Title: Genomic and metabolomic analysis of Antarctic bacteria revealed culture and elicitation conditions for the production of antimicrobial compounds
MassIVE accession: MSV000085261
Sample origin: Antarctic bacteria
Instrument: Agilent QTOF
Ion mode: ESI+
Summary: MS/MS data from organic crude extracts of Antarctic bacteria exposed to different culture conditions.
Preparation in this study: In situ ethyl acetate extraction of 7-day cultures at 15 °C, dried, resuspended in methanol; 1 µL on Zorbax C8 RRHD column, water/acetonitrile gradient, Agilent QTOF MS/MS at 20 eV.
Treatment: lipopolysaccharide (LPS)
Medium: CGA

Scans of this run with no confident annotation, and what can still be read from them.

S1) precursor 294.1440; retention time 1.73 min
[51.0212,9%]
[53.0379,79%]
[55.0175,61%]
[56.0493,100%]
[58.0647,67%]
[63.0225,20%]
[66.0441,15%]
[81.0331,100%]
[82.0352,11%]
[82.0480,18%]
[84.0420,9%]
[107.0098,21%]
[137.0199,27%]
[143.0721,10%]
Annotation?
Low-mass fragments fit 58.0647 C3H8N+, 56.0493 C3H6N+, 55.0175 C3H3O+. Ranked ion formulas (unconfirmed): C14H20N3O4+ 0.42.

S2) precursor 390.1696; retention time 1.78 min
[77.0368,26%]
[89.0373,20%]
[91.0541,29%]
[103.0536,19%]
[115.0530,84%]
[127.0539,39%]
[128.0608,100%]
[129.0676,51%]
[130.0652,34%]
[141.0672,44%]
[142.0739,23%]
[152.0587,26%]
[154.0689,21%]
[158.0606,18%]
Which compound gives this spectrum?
Low-mass fragments fit 130.0652 C9H8N+, 127.0539 C10H7+, 91.0541 C7H7+. Possible markers: 130.0652 (indole methylene), 91.0541 (benzyl or tropylium).

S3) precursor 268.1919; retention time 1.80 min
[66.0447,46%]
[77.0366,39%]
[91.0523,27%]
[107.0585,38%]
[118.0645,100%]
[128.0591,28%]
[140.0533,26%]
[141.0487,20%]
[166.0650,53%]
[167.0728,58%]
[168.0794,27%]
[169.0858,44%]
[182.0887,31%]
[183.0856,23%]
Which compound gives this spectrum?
Tentative composition C15H26NO3+. A better scan would help confirm this.

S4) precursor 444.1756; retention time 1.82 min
[55.0535,10%] C4H7+
[56.0491,19%] C3H6N+
[57.0321,8%]
[58.0653,21%] C3H8N+
[72.0803,37%] C4H10N+
[81.0328,46%] C5H5O+
[84.0425,6%] C4H6NO+
[98.0962,13%] C6H12N+
[107.0120,7%]
[109.0277,19%] C6H5O2+
[110.0309,5%]
[137.0218,100%]
[138.0227,19%]
[171.1133,5%] C8H15N2O2+
What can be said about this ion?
Tentative composition C22H26N3O7+.
Structure candidates for C22H25N3O7 [M+H]+, most likely first: Photobactin, CC1OC(c2cccc(O)c2O)=NC1C(=O)NCCCCNC(=O)c1cccc(O)c1O 0.53; other 0.47

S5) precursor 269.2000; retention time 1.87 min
[53.0373,8%] C4H5+
[65.0380,11%] C5H5+
[66.0450,25%]
[77.0376,8%] C6H5+ phenyl
[80.0494,100%] C5H6N+ loss of C13H19N
[81.0546,7%]
[93.0549,16%]
[107.0597,89%] C6H7N2+ loss of C12H18
[108.0625,10%]
[117.0566,10%]
[118.0571,13%]
[140.0533,11%]
[167.0688,21%]
[168.0737,11%]
Best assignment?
[M+H]+ of C18H24N2, probably 6PPD, CC(C)CC(C)Nc1ccc(Nc2ccccc2)cc1.
Structure candidates for C18H24N2 [M+H]+, most likely first: 6PPD, CC(C)CC(C)Nc1ccc(Nc2ccccc2)cc1 0.88; 4-N-hexan-2-yl-1-N-phenylbenzene-1,4-diamine, CCCCC(C)Nc1ccc(Nc2ccccc2)cc1 0.04; other 0.08

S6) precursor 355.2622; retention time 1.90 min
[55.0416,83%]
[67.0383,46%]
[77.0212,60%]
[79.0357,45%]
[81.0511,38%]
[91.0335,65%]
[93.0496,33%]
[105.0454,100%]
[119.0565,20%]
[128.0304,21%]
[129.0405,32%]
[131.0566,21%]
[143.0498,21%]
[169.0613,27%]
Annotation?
Tentative composition C24H35O2+. This ion alone may not settle the call. Some main peaks are unassigned, so the spectrum may be mixed.

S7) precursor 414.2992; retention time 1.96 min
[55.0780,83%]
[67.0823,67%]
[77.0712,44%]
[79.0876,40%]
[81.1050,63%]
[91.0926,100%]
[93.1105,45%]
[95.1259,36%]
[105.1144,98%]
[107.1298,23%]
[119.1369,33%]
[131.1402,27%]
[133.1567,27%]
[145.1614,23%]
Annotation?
The ion is C26H40NO3+. A better scan would help confirm this. Some main peaks are unassigned, so the spectrum may be mixed.

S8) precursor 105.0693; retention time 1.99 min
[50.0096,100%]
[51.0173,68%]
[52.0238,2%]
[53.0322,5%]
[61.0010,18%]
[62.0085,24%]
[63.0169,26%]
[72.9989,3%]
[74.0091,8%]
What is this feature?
The ion is C8H9+. Some main peaks are unassigned, so the spectrum may be mixed.

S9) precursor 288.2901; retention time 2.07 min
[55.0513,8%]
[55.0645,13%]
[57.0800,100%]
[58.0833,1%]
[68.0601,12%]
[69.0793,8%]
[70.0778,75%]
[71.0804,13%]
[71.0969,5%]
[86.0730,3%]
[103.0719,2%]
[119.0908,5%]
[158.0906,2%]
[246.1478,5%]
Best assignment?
The ion is C17H38NO2+. A better scan would help confirm this. Some main peaks are unassigned, so the spectrum may be mixed.

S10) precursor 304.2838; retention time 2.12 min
[55.0518,22%]
[56.0493,100%] C3H6N+
[57.0683,29%] C4H9+
[58.0641,24%] C3H8N+
[75.0609,5%]
[81.0699,5%] C6H9+
[88.0758,43%] C4H10NO+
[89.0729,7%]
[115.0532,4%]
[137.0168,5%]
[139.0096,7%]
[145.0878,2%]
[180.0791,3%]
[247.2788,6%]
Which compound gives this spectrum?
C17H38NO3+; most likely C17H37NO3 as [M+H]+. No structure assigned.
Structure candidates for C17H37NO3 [M+H]+, most likely first: N,N-bis(2-hydroxyethyl)tridecan-1-amine oxide, CCCCCCCCCCCCC[N+]([O-])(CCO)CCO 0.12; CCCCCCCCCCCC[N+]([O-])(CCO)CCCO (in silico) 0.03; other 0.85

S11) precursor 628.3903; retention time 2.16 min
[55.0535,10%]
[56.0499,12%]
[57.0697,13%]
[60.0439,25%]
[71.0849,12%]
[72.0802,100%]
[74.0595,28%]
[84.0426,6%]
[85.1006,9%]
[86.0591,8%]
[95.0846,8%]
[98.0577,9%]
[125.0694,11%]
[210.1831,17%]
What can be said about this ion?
Low-mass fragments fit 86.0591 C4H8NO+, 85.1006 C6H13+, 74.0595 C3H8NO+, 72.0802 C4H10N+, 71.0849 C5H11+, 60.0439 C2H6NO+, 57.0697 C4H9+, 56.0499 C3H6N+, 55.0535 C4H7+.

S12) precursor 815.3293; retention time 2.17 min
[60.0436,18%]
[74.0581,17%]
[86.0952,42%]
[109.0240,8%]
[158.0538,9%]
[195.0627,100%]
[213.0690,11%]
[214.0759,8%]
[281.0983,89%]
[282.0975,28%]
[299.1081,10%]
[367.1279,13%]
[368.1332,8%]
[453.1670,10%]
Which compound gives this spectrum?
Low-mass fragments fit 86.0952 C5H12N+, 60.0436 C2H6NO+. Possible markers: 86.0952 (leucine or isoleucine immonium).

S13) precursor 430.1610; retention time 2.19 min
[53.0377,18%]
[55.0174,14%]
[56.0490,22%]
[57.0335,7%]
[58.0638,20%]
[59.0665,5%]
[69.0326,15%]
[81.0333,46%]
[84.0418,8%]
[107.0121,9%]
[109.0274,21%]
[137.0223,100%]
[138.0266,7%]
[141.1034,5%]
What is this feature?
Low-mass fragments fit 141.1034 C7H13N2O+, 58.0638 C3H8N+, 57.0335 C3H5O+, 56.0490 C3H6N+, 55.0174 C3H3O+. Ranked ion formulas (unconfirmed): C21H24N3O7+ 0.10.

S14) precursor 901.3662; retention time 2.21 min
[108.9769,5%] CHO6+
[194.9754,62%]
[195.9793,4%]
[212.9744,8%]
[280.9729,100%] C5H6NaO12+
[281.9751,13%]
[298.9749,10%] C3H7O16+
[299.9725,2%]
[366.9715,40%]
[367.9725,10%]
[384.9732,4%]
[452.9691,14%]
[470.9734,3%]
[538.9582,3%]
Best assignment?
[M+Na]+ of C40H62O21, probably CC(O)CC(=O)OC(C)CC(=O)OC(C)CC(=O)OC(C)CC(=O)OC(C)CC(=O)OC(C)CC(=O)OC(C)CC(=O)OC(C)CC(=O)OC(C)CC(=O)OC(C)CC(=O)O. A better scan would help confirm this.
Structure candidates for C40H62O21 [M+Na]+, most likely first: CC(O)CC(=O)OC(C)CC(=O)OC(C)CC(=O)OC(C)CC(=O)OC(C)CC(=O)OC(C)CC(=O)OC(C)CC(=O)OC(C)CC(=O)OC(C)CC(=O)OC(C)CC(=O)O 0.72; other 0.28

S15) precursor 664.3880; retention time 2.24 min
[128.0317,71%] C3H7NNaO3+
[211.0697,97%]
[227.0992,100%]
[234.1393,34%]
[268.1235,34%]
[319.1948,60%]
[329.1750,29%]
[340.1082,50%]
[365.2022,83%]
[366.2013,31%]
[390.2241,44%]
[434.2161,49%]
[452.2261,72%]
[452.2439,51%]
Which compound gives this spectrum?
Tentative composition C31H55N5NaO9+. This ion alone may not settle the call.

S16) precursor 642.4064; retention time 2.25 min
[55.0534,13%] C4H7+
[56.0490,20%] C3H6N+
[57.0688,14%] C4H9+
[60.0440,29%] C2H6NO+
[71.0841,19%] C5H11+
[72.0807,100%] C4H10N+
[74.0601,28%] C3H8NO+
[86.0953,37%] C5H12N+
[95.0834,9%]
[102.0531,9%]
[125.0702,9%] C6H9N2O+
[155.1419,10%] C10H19O+
[210.1835,39%] C13H24NO+
[238.1760,13%] C9H24N3O4+
What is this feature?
Tentative composition C31H56N5O9+.

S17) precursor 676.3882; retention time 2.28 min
[67.0526,31%]
[128.0289,65%]
[154.0404,34%]
[167.0734,41%]
[215.0594,35%]
[227.0959,100%] C5H15N4O6+
[287.1642,31%] C18H23O3+
[299.0928,35%]
[304.1807,29%]
[354.1858,27%]
[373.2219,32%]
[391.2136,85%]
[448.2429,38%]
[478.2416,33%]
What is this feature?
C32H55N5NaO9+; most likely C32H55N5O9 as [M+Na]+. No structure assigned. This ion alone may not settle the call.

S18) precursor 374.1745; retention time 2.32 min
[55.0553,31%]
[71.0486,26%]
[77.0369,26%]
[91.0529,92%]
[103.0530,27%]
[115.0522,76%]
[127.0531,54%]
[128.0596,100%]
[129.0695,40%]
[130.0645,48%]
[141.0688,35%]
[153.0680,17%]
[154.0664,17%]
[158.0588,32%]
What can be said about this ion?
Low-mass fragments fit 55.0553 C4H7+.

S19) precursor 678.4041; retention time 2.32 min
[128.0299,100%]
[211.0692,36%]
[241.0393,21%]
[241.1193,28%]
[250.1403,23%]
[278.1665,21%] C18H20N3+
[347.1859,27%]
[347.2236,27%]
[365.2045,51%]
[366.1956,24%]
[417.2023,22%] C20H30N2NaO6+
[422.2164,22%]
[434.2143,41%]
[452.2288,40%]
What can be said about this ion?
C32H57N5NaO9+; most likely C32H57N5O9 as [M+Na]+. No structure assigned. This ion alone may not settle the call.

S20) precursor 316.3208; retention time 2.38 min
[53.0426,6%]
[55.0421,21%]
[55.0530,8%] C4H7+
[56.0552,6%]
[57.0692,95%] C4H9+
[58.0638,11%] C3H8N+
[60.0455,4%]
[62.0576,6%]
[68.0478,8%] C4H6N+
[70.0650,100%] C4H8N+
[71.0696,12%]
[71.0808,5%]
[74.0597,10%] C3H8NO+
[88.0740,10%] C4H10NO+
Annotation?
Tentatively 2-[2-hydroxyethyl(pentadecyl)amino]ethanol, CCCCCCCCCCCCCCCN(CCO)CCO or a related isomer (C19H41NO2, [M+H]+). Likely class: Organonitrogen compounds.
Structure candidates for C19H41NO2 [M+H]+, most likely first: 2-[2-hydroxyethyl(pentadecyl)amino]ethanol, CCCCCCCCCCCCCCCN(CCO)CCO 0.54; other 0.46

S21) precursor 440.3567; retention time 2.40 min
[55.0533,21%] C4H7+
[56.0471,6%]
[57.0681,100%] C4H9+
[58.0691,6%]
[59.0485,17%] C3H7O+
[71.0865,37%] C5H11+
[81.0297,12%]
[84.0785,9%]
[89.0570,20%]
[110.0575,12%]
[135.0654,18%] C5H11O4+
[167.0697,8%] C9H11O3+
[196.1246,8%]
[355.1001,8%]
Annotation?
C22H50NO7+; most likely C22H46O7 as [M+NH4]+. No structure assigned. Likely class: Organooxygen compounds.
Structure candidates for C22H46O7 [M+NH4]+, most likely first: CCCCCCCCCCOCCOCCOCCOCCOCCOCCO 0.50; other 0.50

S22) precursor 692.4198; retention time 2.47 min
[55.0532,29%] C4H7+
[60.0457,22%] C2H6NO+
[74.0580,27%]
[174.1263,100%]
[227.0994,20%]
[347.2373,25%]
[393.2327,80%]
[394.2254,25%]
[434.2622,27%]
[450.2529,24%]
[451.2473,26%]
[473.2899,24%]
[480.2593,29%]
[495.2948,22%]
Best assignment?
C33H59N5NaO9+; most likely C33H59N5O9 as [M+Na]+. No structure assigned. A better scan would help confirm this.
Structure candidates for C33H59N5O9 [M+Na]+, most likely first: Stephensiolide I, CCCCCCCCCCCC(=O)NC1C(=O)NC(CO)C(=O)NC(CO)C(=O)NC(C(C)C)C(=O)NC(C(C)CC)C(=O)OC1C 0.11; other 0.89

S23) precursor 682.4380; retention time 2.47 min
[55.0530,16%] C4H7+
[56.0483,19%] C3H6N+
[60.0442,36%] C2H6NO+
[69.0687,23%] C5H9+
[72.0796,27%] C4H10N+
[74.0589,50%] C3H8NO+
[83.0849,15%] C6H11+
[86.0956,100%] C5H12N+
[107.0878,11%]
[121.1005,17%] C9H13+
[138.0889,12%]
[147.0747,11%]
[236.2028,11%]
[264.1927,15%]
Best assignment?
Tentative composition C34H60N5O9+.
Structure candidates for C34H59N5O9 [M+H]+, most likely first: CCCCCCC=CCCCC(=O)NC1C(=O)NC(CO)C(=O)NC(CO)C(=O)NC(C(C)CC)C(=O)NC(C(C)CC)C(=O)OC1C (in silico) 0.09; Stephensiolide H, CCCCCCCC=CCCCC(=O)NC1C(=O)NC(CO)C(=O)NC(CO)C(=O)NC(C(C)C)C(=O)NC(C(C)CC)C(=O)OC1C 0.03; other 0.88

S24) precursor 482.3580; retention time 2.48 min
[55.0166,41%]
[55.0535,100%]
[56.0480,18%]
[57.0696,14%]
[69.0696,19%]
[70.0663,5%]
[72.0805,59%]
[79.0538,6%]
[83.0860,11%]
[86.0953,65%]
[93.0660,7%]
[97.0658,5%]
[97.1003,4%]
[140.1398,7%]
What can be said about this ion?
Low-mass fragments fit 86.0953 C5H12N+, 83.0860 C6H11+, 72.0805 C4H10N+, 69.0696 C5H9+, 57.0696 C4H9+, 56.0480 C3H6N+, 55.0535 C4H7+, 55.0166 C3H3O+. Possible markers: 86.0953 (leucine or isoleucine immonium). Ranked ion formulas (unconfirmed): C31H48NO3+ 0.17.

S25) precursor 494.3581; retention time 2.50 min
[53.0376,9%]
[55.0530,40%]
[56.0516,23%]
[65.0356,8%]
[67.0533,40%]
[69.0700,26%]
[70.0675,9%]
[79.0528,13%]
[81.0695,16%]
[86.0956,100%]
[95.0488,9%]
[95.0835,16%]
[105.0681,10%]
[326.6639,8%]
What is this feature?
Low-mass fragments fit 86.0956 C5H12N+, 69.0700 C5H9+, 55.0530 C4H7+. Possible markers: 86.0956 (leucine or isoleucine immonium). Ranked ion formulas (unconfirmed): C32H48NO3+ 0.13.

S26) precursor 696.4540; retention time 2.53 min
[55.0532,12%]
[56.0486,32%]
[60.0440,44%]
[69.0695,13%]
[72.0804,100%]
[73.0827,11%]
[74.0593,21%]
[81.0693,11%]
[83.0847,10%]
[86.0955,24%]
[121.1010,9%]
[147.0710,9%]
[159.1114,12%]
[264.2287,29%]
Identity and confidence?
Low-mass fragments fit 121.1010 C9H13+, 86.0955 C5H12N+, 83.0847 C6H11+, 74.0593 C3H8NO+, 72.0804 C4H10N+, 69.0695 C5H9+, 60.0440 C2H6NO+, 56.0486 C3H6N+, 55.0532 C4H7+. Possible markers: 86.0955 (leucine or isoleucine immonium).

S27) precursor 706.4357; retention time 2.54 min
[66.0270,41%]
[84.0412,44%] C2H7NNaO+
[128.0286,93%]
[211.0673,69%]
[223.0318,42%]
[241.0375,61%]
[241.1105,63%]
[375.2309,69%]
[377.2875,40%]
[393.2276,80%]
[394.2376,46%]
[462.2476,100%]
[480.2676,59%]
[494.2798,46%]
Annotation?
C34H61N5NaO9+; most likely C34H61N5O9 as [M+Na]+. No structure assigned. This ion alone may not settle the call.

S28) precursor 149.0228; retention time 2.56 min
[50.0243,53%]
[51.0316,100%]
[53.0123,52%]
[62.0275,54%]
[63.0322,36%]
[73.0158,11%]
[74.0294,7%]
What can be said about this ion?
Tentative composition C8H5O3+. Some main peaks are unassigned, so the spectrum may be mixed.

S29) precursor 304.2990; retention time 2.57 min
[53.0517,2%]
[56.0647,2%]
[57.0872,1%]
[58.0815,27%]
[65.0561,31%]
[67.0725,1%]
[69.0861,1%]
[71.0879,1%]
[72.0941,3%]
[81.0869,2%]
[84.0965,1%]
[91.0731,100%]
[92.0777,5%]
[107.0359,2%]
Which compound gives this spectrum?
The ion is C21H38N+. A better scan would help confirm this. Some main peaks are unassigned, so the spectrum may be mixed.
